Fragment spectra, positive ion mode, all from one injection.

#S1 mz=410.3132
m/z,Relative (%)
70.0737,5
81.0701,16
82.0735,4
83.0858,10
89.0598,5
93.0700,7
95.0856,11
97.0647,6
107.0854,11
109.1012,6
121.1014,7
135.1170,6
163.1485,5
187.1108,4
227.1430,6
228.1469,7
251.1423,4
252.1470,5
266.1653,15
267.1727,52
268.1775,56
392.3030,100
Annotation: Best ion formula, uncertain: C28H41O2+. The selected precursor is its M+1 isotope peak. tR 13.1 min.

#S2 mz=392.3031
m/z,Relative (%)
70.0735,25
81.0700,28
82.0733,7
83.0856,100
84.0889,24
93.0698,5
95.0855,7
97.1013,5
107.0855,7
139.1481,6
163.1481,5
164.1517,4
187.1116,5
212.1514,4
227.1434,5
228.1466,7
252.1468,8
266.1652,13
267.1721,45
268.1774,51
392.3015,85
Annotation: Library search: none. No confident formula. Low-mass fragments fit 139.1481 C10H19+, 107.0855 C8H11+, 97.1013 C7H13+, 95.0855 C7H11+, 93.0698 C7H9+, 83.0856 C6H11+, 81.0700 C6H9+. tR 13.0 min.

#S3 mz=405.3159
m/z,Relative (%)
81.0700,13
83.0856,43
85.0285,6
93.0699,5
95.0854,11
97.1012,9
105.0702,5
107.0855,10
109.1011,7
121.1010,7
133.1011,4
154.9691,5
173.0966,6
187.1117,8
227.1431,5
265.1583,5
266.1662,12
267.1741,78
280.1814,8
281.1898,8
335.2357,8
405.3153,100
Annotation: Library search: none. Candidate ion formulas, none certain: C29H41O+ (93% of fragment height). Assuming C29H41O+: fragments: 335.2357 C24H31O+, 281.1898 C20H25O+, 267.1741 C19H23O+, 265.1583 C19H21O+, 227.1431 C16H19O+, 187.1117 C13H15O+, 173.0966 C12H13O+, 133.1011 C10H13+, 121.1010 C9H13+, 109.1011 C8H13+, 107.0855 C8H11+, 105.0702 C8H9+, 97.1012 C7H13+, 95.0854 C7H11+, 93.0699 C7H9+, 83.0856 C6H11+, 81.0700 C6H9+. tR 13.2 min.

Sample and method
Organism or sample type: Solanum lycopersicum
Mass spectrometer: Q Exactive
Extract: methanol-water (1:1)
Method: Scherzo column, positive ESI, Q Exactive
Material: Seedling
Time: 2 days post planting
Data set: Tomato Endophyte Positive Mode
MassIVE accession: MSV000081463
